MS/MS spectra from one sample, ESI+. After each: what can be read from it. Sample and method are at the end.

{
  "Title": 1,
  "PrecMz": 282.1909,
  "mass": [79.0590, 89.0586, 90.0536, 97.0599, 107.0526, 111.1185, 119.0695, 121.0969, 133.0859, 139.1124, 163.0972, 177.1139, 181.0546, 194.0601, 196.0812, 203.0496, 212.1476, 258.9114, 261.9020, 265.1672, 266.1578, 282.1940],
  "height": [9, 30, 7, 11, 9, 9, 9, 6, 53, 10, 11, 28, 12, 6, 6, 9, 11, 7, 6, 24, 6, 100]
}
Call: Ranked ion formulas (unconfirmed): C12H28NO6+ 0.51. Assuming C12H28NO6+: peaks explained: 266.1578 C11H24NO6+, 196.0812 C6H14NO6+, 163.0972 C7H15O4+, 139.1124 C9H15O+, 119.0695 C5H11O3+, 89.0586 C4H9O2+. Elutes at 147 s.

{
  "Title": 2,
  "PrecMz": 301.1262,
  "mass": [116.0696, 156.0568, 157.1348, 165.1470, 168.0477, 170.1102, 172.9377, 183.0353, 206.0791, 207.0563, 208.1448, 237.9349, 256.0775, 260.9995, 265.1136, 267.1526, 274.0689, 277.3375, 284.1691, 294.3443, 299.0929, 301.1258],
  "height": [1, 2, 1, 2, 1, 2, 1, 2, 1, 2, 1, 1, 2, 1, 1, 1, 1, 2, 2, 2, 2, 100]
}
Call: Ion formula probably C12H22NaO7+. This ion alone may not settle the call. Elutes at 148 s.

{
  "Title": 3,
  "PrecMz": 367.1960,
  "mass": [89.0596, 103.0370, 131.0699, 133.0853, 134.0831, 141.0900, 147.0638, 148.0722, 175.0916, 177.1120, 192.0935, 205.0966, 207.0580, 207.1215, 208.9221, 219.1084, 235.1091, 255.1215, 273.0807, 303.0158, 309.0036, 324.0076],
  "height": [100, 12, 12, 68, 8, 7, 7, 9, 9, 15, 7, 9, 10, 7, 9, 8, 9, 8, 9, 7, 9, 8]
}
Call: Likely formula C16H30O9 ([M+H]+, ion C16H31O9+). (p = 0.70). Elutes at 150 s.
Peak assignments: 89.0596 = C4H9O2+; 131.0699 = C6H11O3+; 141.0900 = C8H13O2+; 207.1215 = C9H19O5+; 255.1215 = C13H19O5+

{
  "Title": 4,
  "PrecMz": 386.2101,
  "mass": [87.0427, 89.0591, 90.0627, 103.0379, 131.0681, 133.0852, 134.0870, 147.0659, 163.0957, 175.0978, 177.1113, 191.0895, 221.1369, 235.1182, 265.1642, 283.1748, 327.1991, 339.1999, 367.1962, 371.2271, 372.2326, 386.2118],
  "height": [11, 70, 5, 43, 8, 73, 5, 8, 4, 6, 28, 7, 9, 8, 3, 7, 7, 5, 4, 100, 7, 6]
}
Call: Probably not a sample metabolite as such: magnesium adduct ion, MgC13H34N2O9+. A better scan would help confirm this. (p = 0.73). Elutes at 153 s.

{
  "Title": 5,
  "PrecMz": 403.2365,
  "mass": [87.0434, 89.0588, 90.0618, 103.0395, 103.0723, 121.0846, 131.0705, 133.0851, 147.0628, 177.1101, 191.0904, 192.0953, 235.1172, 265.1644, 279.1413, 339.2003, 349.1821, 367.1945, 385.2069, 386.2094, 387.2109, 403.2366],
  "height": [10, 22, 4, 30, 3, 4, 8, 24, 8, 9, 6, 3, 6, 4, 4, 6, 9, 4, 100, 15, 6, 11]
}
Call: Probably not a sample metabolite as such: magnesium adduct ion, MgC14H36N4O6Na+. (p = 0.73). Elutes at 153 s.

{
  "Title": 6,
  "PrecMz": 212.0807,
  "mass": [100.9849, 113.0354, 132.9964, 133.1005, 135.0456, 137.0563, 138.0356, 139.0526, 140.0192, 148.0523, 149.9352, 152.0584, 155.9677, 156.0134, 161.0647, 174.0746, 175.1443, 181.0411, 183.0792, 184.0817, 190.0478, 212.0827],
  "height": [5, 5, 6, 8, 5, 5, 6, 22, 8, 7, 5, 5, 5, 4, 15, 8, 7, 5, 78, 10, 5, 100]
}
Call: Likely formula C12H9N3O ([M+H]+, ion C12H10N3O+). A better scan would help confirm this. (p = 0.76). Elutes at 154 s.
Ranked candidates for C12H9N3O [M+H]+: 3-aminophenazin-2-ol, Nc1cc2nc3ccccc3nc2cc1O, p=7%; O=C1Cc2ccncc2Nc2ncccc21, p=4%; 5,11-dihydropyrido[2,3-b][1,4]benzodiazepin-6-one, O=C1Nc2cccnc2Nc2ccccc21, p=3%; none of these, p=86%
Peak assignments: 183.0792 = C11H9N3+•; 212.0827 = C12H10N3O+ precursor

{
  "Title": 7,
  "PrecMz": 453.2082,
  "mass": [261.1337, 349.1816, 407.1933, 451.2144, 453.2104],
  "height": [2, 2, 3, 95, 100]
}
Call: Ion formula probably C18H38KO10+. This ion alone may not settle the call. Elutes at 157 s.

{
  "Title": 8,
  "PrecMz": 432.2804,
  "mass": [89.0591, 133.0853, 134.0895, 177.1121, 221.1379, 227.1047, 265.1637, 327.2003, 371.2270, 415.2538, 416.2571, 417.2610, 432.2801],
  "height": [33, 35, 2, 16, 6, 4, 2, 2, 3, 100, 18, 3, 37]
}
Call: Likely Nonaethylene glycol, OCCOCCOCCOCCOCCOCCOCCOCCOCCO (C18H38O10, [M+NH4]+). Likely class: Organooxygen compounds. (p = 0.87). Elutes at 159 s.
Ranked candidates for C18H38O10 [M+NH4]+: Nonaethylene glycol, OCCOCCOCCOCCOCCOCCOCCOCCOCCO, p=87%; none of these, p=13%
Peak assignments: 89.0591 = C4H9O2+ from *CCOCCO; 221.1379 = C10H21O5+ from *CCOCCOCCOCCOCCO; 415.2538 = C18H39O10+; 432.2801 = C18H42NO10+ precursor

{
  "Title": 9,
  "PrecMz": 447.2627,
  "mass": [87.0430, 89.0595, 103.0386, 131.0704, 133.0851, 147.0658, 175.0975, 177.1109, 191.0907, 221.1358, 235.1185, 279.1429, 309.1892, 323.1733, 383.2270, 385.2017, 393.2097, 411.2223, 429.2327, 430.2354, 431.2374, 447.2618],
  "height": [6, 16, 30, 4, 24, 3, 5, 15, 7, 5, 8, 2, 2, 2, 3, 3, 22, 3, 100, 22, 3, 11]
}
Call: Small ions: 103.0386 C4H7O3+, 89.0595 C4H9O2+, 87.0430 C4H7O2+. Elutes at 160 s.

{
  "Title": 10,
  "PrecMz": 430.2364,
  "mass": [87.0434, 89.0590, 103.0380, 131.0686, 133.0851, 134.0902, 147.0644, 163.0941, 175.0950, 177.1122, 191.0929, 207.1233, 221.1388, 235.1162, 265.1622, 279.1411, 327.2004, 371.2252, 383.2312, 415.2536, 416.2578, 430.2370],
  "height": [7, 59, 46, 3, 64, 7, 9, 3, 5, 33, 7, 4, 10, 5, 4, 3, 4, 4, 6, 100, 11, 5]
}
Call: Small ions: 103.0380 C4H7O3+, 89.0590 C4H9O2+, 87.0434 C4H7O2+. Elutes at 160 s.

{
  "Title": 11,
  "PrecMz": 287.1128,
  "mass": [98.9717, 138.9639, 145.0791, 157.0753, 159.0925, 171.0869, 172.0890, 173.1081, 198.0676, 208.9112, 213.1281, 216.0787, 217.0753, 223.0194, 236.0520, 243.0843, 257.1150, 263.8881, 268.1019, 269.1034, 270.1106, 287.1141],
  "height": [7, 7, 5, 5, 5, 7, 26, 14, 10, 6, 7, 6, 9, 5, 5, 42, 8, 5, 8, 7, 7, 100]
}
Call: Likely formula C14H14N4O3 ([M+H]+, ion C14H15N4O3+). Elutes at 161 s.

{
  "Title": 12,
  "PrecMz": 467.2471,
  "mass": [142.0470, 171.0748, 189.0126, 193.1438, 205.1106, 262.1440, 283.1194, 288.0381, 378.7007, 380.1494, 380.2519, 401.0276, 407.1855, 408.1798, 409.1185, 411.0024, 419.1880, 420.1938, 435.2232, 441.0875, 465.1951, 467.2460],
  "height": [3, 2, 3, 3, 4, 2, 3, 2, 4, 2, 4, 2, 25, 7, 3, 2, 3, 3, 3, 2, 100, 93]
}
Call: Ion formula probably C19H40NaO11+. This ion alone may not settle the call. Elutes at 162 s.

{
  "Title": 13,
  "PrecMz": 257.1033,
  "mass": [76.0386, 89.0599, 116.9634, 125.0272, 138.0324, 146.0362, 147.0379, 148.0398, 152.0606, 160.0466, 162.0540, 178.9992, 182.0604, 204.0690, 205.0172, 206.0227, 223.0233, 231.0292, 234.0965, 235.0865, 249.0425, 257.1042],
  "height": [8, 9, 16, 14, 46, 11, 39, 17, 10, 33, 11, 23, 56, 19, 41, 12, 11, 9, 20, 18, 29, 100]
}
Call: Small ions: 89.0599 C4H9O2+, 76.0386 C2H6NO2+. Elutes at 164 s.

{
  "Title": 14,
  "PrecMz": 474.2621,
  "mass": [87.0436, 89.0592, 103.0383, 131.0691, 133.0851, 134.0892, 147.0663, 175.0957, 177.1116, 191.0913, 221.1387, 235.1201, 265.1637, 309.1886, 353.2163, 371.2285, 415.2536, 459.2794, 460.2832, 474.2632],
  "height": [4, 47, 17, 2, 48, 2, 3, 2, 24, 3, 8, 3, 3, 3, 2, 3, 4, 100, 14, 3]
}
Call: Small ions: 103.0383 C4H7O3+, 89.0592 C4H9O2+. Elutes at 165 s.

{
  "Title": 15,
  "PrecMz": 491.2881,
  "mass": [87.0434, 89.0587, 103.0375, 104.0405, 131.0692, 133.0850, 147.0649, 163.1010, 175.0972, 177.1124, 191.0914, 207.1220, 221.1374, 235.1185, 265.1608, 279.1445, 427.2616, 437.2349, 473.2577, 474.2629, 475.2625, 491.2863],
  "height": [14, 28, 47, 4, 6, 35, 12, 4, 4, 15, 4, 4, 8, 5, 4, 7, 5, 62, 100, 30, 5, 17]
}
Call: Small ions: 89.0587 C4H9O2+, 87.0434 C4H7O2+. Elutes at 166 s.

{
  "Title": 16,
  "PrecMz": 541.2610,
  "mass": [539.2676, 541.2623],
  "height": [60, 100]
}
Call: Ion formula probably C22H46KO12+. This ion alone may not settle the call. Elutes at 169 s.

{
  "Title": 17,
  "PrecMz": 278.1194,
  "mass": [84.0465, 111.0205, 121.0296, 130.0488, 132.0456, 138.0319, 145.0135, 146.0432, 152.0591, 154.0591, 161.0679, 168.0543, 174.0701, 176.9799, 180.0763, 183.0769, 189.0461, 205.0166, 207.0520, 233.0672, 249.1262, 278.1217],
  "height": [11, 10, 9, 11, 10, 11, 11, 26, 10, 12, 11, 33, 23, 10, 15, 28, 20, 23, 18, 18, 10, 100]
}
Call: Not annotated. Elutes at 172 s.

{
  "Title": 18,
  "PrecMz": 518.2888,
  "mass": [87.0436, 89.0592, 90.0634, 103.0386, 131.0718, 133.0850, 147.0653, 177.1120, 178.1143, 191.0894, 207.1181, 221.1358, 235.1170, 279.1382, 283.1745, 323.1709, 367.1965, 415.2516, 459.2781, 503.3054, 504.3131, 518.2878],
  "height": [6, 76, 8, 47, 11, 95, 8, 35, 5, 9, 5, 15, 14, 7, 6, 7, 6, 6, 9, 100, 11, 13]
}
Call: Small ions: 103.0386 C4H7O3+, 89.0592 C4H9O2+, 87.0436 C4H7O2+. Elutes at 172 s.

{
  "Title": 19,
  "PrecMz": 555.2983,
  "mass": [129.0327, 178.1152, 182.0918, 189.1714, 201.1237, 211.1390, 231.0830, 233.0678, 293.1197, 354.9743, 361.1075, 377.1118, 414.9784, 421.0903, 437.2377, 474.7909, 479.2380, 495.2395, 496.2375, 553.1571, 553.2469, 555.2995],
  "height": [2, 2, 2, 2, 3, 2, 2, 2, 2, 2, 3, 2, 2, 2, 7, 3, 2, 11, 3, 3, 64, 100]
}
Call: Ion formula probably C23H48NaO13+. This ion alone may not settle the call. Elutes at 173 s.

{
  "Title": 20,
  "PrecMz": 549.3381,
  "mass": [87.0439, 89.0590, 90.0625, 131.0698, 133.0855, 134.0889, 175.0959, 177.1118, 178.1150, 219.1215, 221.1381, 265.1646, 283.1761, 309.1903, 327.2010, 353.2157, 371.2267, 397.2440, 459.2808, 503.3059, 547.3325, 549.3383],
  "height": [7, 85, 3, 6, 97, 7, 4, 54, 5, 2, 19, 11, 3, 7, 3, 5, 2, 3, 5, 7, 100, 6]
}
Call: Small ions: 89.0590 C4H9O2+, 87.0439 C4H7O2+. Elutes at 174 s.

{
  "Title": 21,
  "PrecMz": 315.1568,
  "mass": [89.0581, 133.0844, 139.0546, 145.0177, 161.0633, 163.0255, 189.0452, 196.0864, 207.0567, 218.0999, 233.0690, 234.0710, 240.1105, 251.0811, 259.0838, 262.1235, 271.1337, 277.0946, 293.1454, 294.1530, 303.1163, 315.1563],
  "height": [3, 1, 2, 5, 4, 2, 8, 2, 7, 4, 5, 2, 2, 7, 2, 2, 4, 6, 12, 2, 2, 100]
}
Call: Ion formula probably C19H23O4+. A better scan would help confirm this. Elutes at 178 s.

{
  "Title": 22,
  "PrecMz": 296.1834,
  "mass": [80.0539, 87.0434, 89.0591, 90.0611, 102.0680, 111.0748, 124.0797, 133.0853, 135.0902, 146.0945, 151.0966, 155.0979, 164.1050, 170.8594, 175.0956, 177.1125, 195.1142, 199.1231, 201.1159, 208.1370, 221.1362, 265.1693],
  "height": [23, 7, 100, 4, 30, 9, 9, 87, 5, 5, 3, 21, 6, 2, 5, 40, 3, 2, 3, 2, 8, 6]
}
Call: Small ions: 89.0591 C4H9O2+, 87.0434 C4H7O2+. Elutes at 178 s.

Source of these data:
Species: Homo sapiens
Instrument: maXis impact HD
Sample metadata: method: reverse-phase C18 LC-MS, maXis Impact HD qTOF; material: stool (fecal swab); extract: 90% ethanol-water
Data set: American Gut Phase 1 - Metabolomics
Keywords: human, stool, fecal, metabolome
